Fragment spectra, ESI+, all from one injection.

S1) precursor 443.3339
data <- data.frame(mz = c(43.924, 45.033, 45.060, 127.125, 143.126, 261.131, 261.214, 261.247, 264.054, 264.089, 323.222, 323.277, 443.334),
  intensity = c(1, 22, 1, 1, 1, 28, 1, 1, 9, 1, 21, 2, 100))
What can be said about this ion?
Tentative composition C23H48NaO6+. This scan alone may not settle the call. (p = 0.80). It comes off at 5.5 min.
Possible structures for C23H48O6 [M+Na]+ (probability): 18% 2-[2-[2-[2-(2-tridecoxyethoxy)ethoxy]ethoxy]ethoxy]ethanol, CCCCCCCCCCCCCOCCOCCOCCOCCOCCO; 3% CC(C)CCCCCCCCCCOCCOCCOCCOCCOCCO; 79% not listed
Peaks: 45.033: C2H5O+; 261.131: C10H22NaO6+; 443.334: precursor

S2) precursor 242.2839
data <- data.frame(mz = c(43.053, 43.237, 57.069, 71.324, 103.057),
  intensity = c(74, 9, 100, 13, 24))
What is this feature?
Ion formula C16H36N+; adduct and structure open. Class: Organonitrogen compounds. (p = 1.00). It comes off at 5.7 min.
Peaks: 43.053: C3H7+; 57.069: C4H9+

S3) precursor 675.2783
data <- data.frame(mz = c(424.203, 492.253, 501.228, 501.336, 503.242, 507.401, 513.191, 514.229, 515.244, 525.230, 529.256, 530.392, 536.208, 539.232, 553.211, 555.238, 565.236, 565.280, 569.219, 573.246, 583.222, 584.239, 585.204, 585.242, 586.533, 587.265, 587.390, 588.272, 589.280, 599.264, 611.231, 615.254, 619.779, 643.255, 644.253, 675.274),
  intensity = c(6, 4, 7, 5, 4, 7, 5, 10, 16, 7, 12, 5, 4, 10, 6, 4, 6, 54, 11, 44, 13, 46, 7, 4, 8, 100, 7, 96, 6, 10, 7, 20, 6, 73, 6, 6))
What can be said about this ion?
Likely formula C37H40N4O7 ([M+Na]+, ion C37H40N4NaO7+). This scan alone may not settle the call. (p = 0.80). It comes off at 5.8 min.
Possible structures for C37H40N4O7 [M+Na]+ (probability): 25% C=Cc1c(C)c2cc3nc(c(C(=O)C(=O)OC)c4[nH]c(cc5nc(cc1[nH]2)C(C)=C5CC)c(C)c4C(=O)OC)C(CCC(=O)OC)C3C; 11% C=Cc1c(C)c2cc3nc(c4c5nc(cc6[nH]c(cc1[nH]2)c(C)c6CC)C(C)=C5C(=O)OC4(OC)C(=O)OC)C(CCC(=O)OC)C3C; 64% not listed
Peaks: 565.236: C31H34N4NaO5+; 569.219: C35H29N4O4+; 615.254: C35H36N4NaO5+ (C2H4O2 lost); 643.255: C36H36N4NaO6+ (CH4O lost); 675.274: precursor

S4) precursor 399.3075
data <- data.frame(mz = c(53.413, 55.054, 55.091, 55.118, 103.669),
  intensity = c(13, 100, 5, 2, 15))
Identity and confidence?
Likely formula C21H44O5 ([M+Na]+, ion C21H44NaO5+). This scan alone may not settle the call. (p = 0.72). It comes off at 5.9 min.
Possible structures for C21H44O5 [M+Na]+ (probability): 35% 2-[2-[2-(2-tridecoxyethoxy)ethoxy]ethoxy]ethanol, CCCCCCCCCCCCCOCCOCCOCCOCCO; 65% not listed
Peaks: 55.054: C4H7+

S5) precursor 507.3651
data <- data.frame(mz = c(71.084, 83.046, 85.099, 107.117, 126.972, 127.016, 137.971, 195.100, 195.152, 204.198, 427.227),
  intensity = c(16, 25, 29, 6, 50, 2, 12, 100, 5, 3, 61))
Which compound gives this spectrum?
Tentative composition C28H52NaO6+. This scan alone may not settle the call. It comes off at 5.9 min.

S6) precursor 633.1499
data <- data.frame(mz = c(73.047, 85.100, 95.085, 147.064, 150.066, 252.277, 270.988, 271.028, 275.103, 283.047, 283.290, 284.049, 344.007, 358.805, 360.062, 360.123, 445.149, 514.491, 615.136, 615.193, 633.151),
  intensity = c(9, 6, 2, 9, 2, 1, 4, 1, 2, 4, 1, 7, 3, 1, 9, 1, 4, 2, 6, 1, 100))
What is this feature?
Losses from the precursor: H2O to 615.136. Small ions: 95.085 C7H11+. No formula scored well. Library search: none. It comes off at 6.0 min.

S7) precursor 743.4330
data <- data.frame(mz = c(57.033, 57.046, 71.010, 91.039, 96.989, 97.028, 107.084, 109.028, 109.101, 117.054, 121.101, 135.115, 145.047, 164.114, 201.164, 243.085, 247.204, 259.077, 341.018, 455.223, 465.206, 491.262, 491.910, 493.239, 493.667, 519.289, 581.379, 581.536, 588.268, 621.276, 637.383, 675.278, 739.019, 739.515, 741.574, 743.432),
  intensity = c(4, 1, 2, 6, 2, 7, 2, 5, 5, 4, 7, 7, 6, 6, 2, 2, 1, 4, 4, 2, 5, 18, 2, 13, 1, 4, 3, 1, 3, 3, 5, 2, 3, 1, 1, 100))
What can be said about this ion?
Losses from the precursor: C6H10O5 to 581.379. Small ions: 121.101 C9H13+, 117.054 C5H9O3+, 109.101 C8H13+, 91.039 C3H7O3+, 57.033 C3H5O+. No formula scored well. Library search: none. It comes off at 6.1 min.

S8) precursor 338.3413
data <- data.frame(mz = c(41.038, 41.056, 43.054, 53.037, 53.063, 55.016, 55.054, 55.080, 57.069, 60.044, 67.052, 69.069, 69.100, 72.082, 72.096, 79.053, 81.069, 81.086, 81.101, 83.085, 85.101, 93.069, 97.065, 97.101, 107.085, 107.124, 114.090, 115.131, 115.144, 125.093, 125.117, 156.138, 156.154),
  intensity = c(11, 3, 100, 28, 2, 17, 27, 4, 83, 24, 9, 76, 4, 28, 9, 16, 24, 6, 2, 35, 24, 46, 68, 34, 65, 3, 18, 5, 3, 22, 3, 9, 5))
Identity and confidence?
Likely formula C22H43NO ([M+H]+, ion C22H44NO+). Class: Fatty Acyls. (p = 0.87). It comes off at 6.1 min.
Peaks: 41.038: C3H5+; 43.054: C3H7+; 53.037: C4H5+; 55.054: C4H7+; 57.069: C4H9+; 60.044: C2H6NO+; 69.069: C5H9+; 72.082: C4H10N+; 79.053: C6H7+; 81.069: C6H9+; 83.085: C6H11+; 85.101: C6H13+; 93.069: C7H9+; 97.065: C6H9O+; 97.101: C7H13+; 107.085: C8H11+; 114.090: C6H12NO+; 156.138: C9H18NO+

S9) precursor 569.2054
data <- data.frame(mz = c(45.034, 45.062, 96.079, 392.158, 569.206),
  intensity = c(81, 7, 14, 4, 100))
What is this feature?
Tentatively CCC(=O)c1ccc(Cl)cc1-c1cc(=O)n(C(CCOC(C)(C)C)C(=O)Nc2ccc(C(=O)O)cc2)cc1OC (C30H33ClN2O7, [M+H]+). This scan alone may not settle the call. (p = 0.66). It comes off at 6.2 min.
Possible structures for C30H33ClN2O7 [M+H]+ (probability): 66% CCC(=O)c1ccc(Cl)cc1-c1cc(=O)n(C(CCOC(C)(C)C)C(=O)Nc2ccc(C(=O)O)cc2)cc1OC; 34% not listed
Peaks: 45.034: C2H5O+; 569.206: precursor

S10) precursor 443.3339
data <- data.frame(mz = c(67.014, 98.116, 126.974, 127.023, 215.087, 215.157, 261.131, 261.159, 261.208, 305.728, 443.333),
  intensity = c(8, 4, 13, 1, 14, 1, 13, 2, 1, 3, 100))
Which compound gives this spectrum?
Likely formula C23H48O6 ([M+Na]+, ion C23H48NaO6+). Class: Organooxygen compounds. This scan alone may not settle the call. (p = 0.72). It comes off at 6.2 min.
Possible structures for C23H48O6 [M+Na]+ (probability): 5% CCCCCCCCCCCC(C)OCCOCCOCCOCCOCCO (in silico); 5% 2-[2-[2-[2-(2-tridecoxyethoxy)ethoxy]ethoxy]ethoxy]ethanol, CCCCCCCCCCCCCOCCOCCOCCOCCOCCO; 3% CCCCCCCCCC(CCC)OCCOCCOCCOCCOCCO; 87% not listed
Peaks: 67.014: C2H4NaO+; 127.023: C2H7O6+; 215.087: C8H16NaO5+; 261.131: C10H22NaO6+; 443.333: precursor

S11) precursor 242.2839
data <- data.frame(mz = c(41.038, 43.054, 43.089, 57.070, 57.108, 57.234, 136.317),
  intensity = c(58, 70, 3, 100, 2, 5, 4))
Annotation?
Ion formula C16H36N+; adduct and structure open. Class: Organonitrogen compounds. (p = 1.00). It comes off at 6.3 min.
Peaks: 41.038: C3H5+; 43.054: C3H7+; 57.070: C4H9+

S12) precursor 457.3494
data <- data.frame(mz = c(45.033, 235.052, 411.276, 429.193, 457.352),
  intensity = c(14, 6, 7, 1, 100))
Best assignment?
Tentative composition C24H50NaO6+. This scan alone may not settle the call. (p = 0.71). It comes off at 6.5 min.
Possible structures for C24H50O6 [M+Na]+ (probability): 17% CCCCCCCCCCCCCCOCCOCCOCCOCCOCCO; 83% not listed
Peaks: 45.033: C2H5O+; 457.352: precursor

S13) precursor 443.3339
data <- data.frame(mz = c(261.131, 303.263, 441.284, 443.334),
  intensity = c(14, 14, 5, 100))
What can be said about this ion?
Tentative composition C23H48NaO6+. This scan alone may not settle the call. It comes off at 6.6 min.

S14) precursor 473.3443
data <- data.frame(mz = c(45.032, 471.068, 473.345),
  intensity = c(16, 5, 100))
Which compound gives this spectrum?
Tentatively Hexaethylene glycol monododecyl ether, CCCCCCCCCCCCOCCOCCOCCOCCOCCOCCO or a related isomer (C24H50O7, [M+Na]+). This scan alone may not settle the call. (p = 0.64). It comes off at 6.6 min.
Possible structures for C24H50O7 [M+Na]+ (probability): 64% Hexaethylene glycol monododecyl ether, CCCCCCCCCCCCOCCOCCOCCOCCOCCOCCO; 36% not listed
Peaks: 45.032: C2H5O+; 473.345: precursor

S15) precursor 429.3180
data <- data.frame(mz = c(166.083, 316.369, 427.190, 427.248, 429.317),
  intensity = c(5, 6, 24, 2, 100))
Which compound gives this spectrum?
Tentative composition C22H46NaO6+. This scan alone may not settle the call. It comes off at 6.6 min.

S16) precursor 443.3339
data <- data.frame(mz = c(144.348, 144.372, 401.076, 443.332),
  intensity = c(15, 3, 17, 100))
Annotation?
Tentative composition C23H48NaO6+. This scan alone may not settle the call. It comes off at 6.9 min.

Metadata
Organism or sample type: Thapsia garganica
Preparation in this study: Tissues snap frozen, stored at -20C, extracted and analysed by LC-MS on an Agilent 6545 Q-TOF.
Project: Thapsia Chemical Defense
Repository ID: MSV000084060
